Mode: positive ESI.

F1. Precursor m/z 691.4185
{301.1403 <333> <C16H22NaO4+>, 413.2658 <1000>, 691.4142 <492> <C40H60NaO8+ precursor>}
ID: Best ion formula, uncertain: C40H60NaO8+. RT 323 s.

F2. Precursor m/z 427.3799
{62.9820 <42>, 71.0851 <58> <C5H11+>, 97.1077 <45>, 105.0292 <102>, 121.0996 <61>, 139.1108 <172> <C9H15O+>, 149.0172 <31>, 185.1174 <1000> <C10H17O3+>, 203.1251 <94>, 297.2415 <132> <C18H33O3+ (C8H18O lost)>, 315.2397 <80>, 315.2556 <115>, 341.1342 <84>, 344.9866 <38>, 383.1866 <230>, 410.3742 <136>, 427.3750 <849> <C26H51O4+ precursor>}
ID: C26H51O4+; most likely C26H50O4 as [M+H]+. No structure assigned. Class: Fatty Acyls. A better scan would help confirm this. RT 324 s.
Structure candidates for C26H50O4 [M+H]+, most likely first: Dioctyl sebacate, CCCCCCCCOC(=O)CCCCCCCCC(=O)OCCCCCCCC 7%; bis (2ethylhexyl) sebacate, CCCCC(CC)COC(=O)CCCCCCCCC(=O)OCC(CC)CCCC 6%; not listed 87%

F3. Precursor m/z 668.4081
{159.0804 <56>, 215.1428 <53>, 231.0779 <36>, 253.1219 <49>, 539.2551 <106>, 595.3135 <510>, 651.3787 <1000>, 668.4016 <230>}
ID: Mass differences fit NH3 to 651.3787. Formula candidates: C42H55FN3OS+ (score 0.36, explains 100%). RT 324 s.

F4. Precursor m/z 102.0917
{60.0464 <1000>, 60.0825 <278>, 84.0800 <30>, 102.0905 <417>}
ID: Best ion formula, uncertain: C5H12NO+. RT 329 s.

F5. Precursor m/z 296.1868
{121.0278 <38>, 149.0227 <1000> <C8H5O3+ (C8H21NO lost)>, 205.0858 <165>, 279.1595 <190> <C16H23O4+ (NH3 lost)>}
ID: Tentatively Dibutyl phthalate, CCCCOC(=O)c1ccccc1C(=O)OCCCC or a related isomer (C16H22O4, [M+NH4]+). Class: Benzene and substituted derivatives. RT 331 s.
Structure candidates for C16H22O4 [M+NH4]+, most likely first: Dibutyl phthalate, CCCCOC(=O)c1ccccc1C(=O)OCCCC 53%; Diisobutyl phthalate, CC(C)COC(=O)c1ccccc1C(=O)OCC(C)C 3%; not listed 44%

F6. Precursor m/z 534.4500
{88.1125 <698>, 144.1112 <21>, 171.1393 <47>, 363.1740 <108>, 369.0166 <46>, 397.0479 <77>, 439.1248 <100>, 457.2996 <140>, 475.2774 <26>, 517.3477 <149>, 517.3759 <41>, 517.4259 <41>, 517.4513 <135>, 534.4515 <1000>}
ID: By mass alone: 88.1125 C5H14N+. Formula candidates: C33H60NO4+ (score 0.19, explains 31%). RT 332 s.

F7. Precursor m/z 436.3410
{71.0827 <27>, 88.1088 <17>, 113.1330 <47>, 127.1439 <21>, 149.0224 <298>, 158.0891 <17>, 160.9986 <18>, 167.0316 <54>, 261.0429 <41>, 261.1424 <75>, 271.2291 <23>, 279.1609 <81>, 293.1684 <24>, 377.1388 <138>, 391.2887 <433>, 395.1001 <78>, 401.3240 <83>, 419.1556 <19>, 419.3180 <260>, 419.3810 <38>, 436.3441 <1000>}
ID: The ion is C26H46NO4+. A better scan would help confirm this. RT 334 s.

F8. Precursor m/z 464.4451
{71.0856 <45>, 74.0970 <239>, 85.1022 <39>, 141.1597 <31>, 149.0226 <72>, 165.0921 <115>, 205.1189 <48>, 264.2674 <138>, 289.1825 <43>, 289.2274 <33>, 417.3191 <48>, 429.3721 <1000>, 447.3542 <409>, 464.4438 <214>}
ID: Best ion formula, uncertain: C30H58NO2+. This ion alone may not settle the call. Much of the strong signal is not assigned to this ion. RT 334 s.

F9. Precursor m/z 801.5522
{219.1744 <787> <C15H23O+>, 784.5225 <175> <C48H70N3O6+ (NH3 lost)>, 801.5551 <1000> <C48H73N4O6+ precursor>}
ID: [M+NH4]+ of C48H69N3O6; best candidate, uncertain: Irganox 3114, CC(C)(C)c1cc(Cn2c(=O)n(Cc3cc(C(C)(C)C)c(O)c(C(C)(C)C)c3)c(=O)n(Cc3cc(C(C)(C)C)c(O)c(C(C)(C)C)c3)c2=O)cc(C(C)(C)C)c1O. Class: Benzene and substituted derivatives. RT 335 s.
Structure candidates for C48H69N3O6 [M+NH4]+, most likely first: Irganox 3114, CC(C)(C)c1cc(Cn2c(=O)n(Cc3cc(C(C)(C)C)c(O)c(C(C)(C)C)c3)c(=O)n(Cc3cc(C(C)(C)C)c(O)c(C(C)(C)C)c3)c2=O)cc(C(C)(C)C)c1O 65%; not listed 35%

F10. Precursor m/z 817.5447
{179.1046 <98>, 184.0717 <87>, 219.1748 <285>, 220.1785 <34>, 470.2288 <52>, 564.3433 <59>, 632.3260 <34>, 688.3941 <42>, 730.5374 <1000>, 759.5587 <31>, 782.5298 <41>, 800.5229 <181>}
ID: Best ion formula, uncertain: C48H73N4O7+. A better scan would help confirm this. RT 338 s.

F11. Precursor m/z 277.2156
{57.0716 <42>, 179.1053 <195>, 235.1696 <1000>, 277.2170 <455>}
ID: Formula candidates: C18H29O2+ (score 0.30, explains 35%). RT 339 s.

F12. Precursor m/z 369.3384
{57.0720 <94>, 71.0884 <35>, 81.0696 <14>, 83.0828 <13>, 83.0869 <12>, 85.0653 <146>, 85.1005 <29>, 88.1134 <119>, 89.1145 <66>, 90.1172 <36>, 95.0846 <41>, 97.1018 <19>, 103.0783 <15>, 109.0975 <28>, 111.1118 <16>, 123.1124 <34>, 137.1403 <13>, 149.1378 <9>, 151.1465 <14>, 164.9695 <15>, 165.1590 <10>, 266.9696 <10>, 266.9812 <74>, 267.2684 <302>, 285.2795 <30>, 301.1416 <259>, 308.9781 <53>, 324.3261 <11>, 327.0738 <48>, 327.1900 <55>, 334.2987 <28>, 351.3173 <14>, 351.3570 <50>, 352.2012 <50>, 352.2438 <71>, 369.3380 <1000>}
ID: Best ion formula, uncertain: C23H45O3+. A better scan would help confirm this. RT 339 s.

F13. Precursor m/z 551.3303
{327.0782 <124> <C18H16O4P+>, 383.1402 <257> <C22H24O4P+ (C12H24 lost)>, 439.2029 <692> <C26H32O4P+ (C8H16 lost)>, 495.2651 <544> <C30H40O4P+ (C4H8 lost)>, 551.3286 <1000> <C34H48O4P+ precursor>}
ID: [M+H]+ of C34H47O4P; best candidate, uncertain: bis(2,4-ditert-butylphenyl) phenyl phosphate, CC(C)(C)c1ccc(OP(=O)(Oc2ccccc2)Oc2ccc(C(C)(C)C)cc2C(C)(C)C)c(C(C)(C)C)c1. Class: Organic phosphoric acids and derivatives. RT 339 s.
Structure candidates for C34H47O4P [M+H]+, most likely first: bis(2,4-ditert-butylphenyl) phenyl phosphate, CC(C)(C)c1ccc(OP(=O)(Oc2ccccc2)Oc2ccc(C(C)(C)C)cc2C(C)(C)C)c(C(C)(C)C)c1 55%; not listed 45%

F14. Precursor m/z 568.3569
{327.0782 <62> <C18H16O4P+>, 383.1406 <150> <C22H24O4P+ (C12H27N lost)>, 439.2035 <480> <C26H32O4P+ (C8H19N lost)>, 495.2651 <418> <C30H40O4P+ (C4H11N lost)>, 551.3281 <1000> <C34H48O4P+ (NH3 lost)>, 568.3548 <174> <C34H51NO4P+ precursor>}
ID: C34H51NO4P+; most likely C34H47O4P as [M+NH4]+. No structure assigned. RT 340 s.
Structure candidates for C34H47O4P [M+NH4]+, most likely first: bis(2,4-ditert-butylphenyl) phenyl phosphate, CC(C)(C)c1ccc(OP(=O)(Oc2ccccc2)Oc2ccc(C(C)(C)C)cc2C(C)(C)C)c(C(C)(C)C)c1 22%; CC(C)(C)c1ccc(OP(=O)(Oc2ccc(C(C)(C)C)cc2)Oc2ccc(C(C)(C)C)cc2C(C)(C)C)cc1 (in silico) 12%; not listed 66%

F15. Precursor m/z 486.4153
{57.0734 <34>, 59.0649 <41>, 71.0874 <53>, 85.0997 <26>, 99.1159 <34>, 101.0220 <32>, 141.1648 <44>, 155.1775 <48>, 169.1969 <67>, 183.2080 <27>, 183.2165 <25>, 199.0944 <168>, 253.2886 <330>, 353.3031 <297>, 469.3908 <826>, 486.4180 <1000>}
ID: Formula candidates: C28H56NO5+ (score 0.85, explains 42%). Top candidate: [M+NH4]+ of C28H52O5. If C28H56NO5+: main product ions: 469.3908 C28H53O5+, 353.3031 C22H41O3+, 253.2886 C18H37+, 99.1159 C7H15+. RT 341 s.

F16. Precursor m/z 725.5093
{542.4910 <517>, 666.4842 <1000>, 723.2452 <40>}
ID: Best ion formula, uncertain: C41H74O8P+. A better scan would help confirm this. RT 353 s.

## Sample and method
Organism: Mus musculus
Strain: C57BL/6
Time: 24 weeks of age
Treatment: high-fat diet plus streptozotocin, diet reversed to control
Material: plasma
Data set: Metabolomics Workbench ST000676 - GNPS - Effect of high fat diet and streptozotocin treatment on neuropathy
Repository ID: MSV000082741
